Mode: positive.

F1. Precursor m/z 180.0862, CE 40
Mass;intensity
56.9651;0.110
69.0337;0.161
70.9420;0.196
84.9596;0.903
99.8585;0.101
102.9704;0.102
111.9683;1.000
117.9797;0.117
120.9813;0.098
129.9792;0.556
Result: Composition C6H14NO5+; not identified further. A better scan would help confirm this. Much of the strong signal is not assigned to this ion. Observed at 1.0 min.

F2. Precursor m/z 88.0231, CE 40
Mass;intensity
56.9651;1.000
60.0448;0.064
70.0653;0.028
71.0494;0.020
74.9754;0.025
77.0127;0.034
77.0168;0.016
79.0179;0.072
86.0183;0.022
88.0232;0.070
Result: Formula: undetermined. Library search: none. Observed at 1.1 min.

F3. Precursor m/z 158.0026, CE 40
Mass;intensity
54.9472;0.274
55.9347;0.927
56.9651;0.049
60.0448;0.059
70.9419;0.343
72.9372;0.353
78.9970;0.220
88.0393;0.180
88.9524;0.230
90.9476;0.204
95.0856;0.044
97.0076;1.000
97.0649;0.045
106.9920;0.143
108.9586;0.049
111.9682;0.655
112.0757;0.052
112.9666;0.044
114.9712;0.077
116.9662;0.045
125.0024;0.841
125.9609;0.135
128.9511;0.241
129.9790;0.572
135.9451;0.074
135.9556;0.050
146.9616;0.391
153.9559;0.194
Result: Likely inorganic or metal-containing ion. The spectrum may be mixed. Observed at 1.1 min.

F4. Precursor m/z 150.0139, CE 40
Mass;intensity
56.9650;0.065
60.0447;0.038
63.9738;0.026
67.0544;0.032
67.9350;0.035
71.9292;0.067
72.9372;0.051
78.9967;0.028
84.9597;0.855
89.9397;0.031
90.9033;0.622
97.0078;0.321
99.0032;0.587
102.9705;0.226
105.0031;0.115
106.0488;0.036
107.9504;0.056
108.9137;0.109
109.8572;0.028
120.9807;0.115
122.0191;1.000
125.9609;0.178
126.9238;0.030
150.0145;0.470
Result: Likely inorganic or metal-containing ion. Observed at 1.1 min.

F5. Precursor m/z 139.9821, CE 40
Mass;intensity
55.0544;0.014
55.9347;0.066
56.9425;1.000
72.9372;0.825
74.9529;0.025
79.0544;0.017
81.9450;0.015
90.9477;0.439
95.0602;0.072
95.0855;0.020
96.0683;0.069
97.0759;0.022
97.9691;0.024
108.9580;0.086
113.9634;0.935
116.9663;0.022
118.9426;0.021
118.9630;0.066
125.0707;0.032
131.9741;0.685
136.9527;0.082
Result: Likely inorganic or metal-containing ion. The spectrum may be mixed. Observed at 1.1 min.

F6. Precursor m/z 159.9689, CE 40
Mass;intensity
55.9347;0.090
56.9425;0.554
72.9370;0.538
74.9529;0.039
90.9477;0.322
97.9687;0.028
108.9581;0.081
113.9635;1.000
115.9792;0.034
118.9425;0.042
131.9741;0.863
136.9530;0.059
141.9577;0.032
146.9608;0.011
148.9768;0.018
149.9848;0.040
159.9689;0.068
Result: Likely inorganic or metal-containing ion. Observed at 1.1 min.

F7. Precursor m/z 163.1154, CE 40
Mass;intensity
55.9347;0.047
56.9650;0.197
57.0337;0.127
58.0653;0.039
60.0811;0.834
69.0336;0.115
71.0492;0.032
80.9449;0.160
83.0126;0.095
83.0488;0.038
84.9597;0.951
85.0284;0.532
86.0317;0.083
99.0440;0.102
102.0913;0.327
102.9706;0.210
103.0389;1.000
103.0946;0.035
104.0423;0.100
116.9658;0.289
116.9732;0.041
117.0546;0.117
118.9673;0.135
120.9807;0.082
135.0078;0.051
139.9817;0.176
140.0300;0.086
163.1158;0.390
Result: Composition C7H16NO3+; not identified further. What was isolated is the M+1 isotope of that ion. The spectrum may be mixed. Observed at 1.1 min.

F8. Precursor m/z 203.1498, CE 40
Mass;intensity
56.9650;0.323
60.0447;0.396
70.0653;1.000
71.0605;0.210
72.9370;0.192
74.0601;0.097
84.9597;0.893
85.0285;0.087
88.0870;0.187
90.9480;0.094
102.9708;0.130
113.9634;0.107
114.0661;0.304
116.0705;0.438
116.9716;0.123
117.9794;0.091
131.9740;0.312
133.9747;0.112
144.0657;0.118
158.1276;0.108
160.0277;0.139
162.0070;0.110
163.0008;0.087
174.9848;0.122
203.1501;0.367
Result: Composition C8H19N4O2+; not identified further. Observed at 1.1 min.

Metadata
Organism or sample type: Canis lupus familiaris
Instrument: Thermo Q Exactive Orbitrap
Sample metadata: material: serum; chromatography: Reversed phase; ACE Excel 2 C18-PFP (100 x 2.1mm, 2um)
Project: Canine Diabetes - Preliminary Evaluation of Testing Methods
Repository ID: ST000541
